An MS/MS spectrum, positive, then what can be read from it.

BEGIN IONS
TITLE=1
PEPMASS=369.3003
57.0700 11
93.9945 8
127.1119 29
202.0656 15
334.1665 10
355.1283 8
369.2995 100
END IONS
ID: Ion formula probably C22H41O4+. RT = 1342 s CE 23.

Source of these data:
Organism: Homo sapiens
MS platform: Thermo Orbitrap Exploris 240
Treatment: mock infection
Material: cultured fibroblast cells
Time: 72 hours post infection
Strain: HFF-hTERT fibroblasts
Run details: infection status: Uninfected; chromatography: Reversed phase; Phenomenex Kinetex C18 (100 x 2.1mm,2.6um)
Title: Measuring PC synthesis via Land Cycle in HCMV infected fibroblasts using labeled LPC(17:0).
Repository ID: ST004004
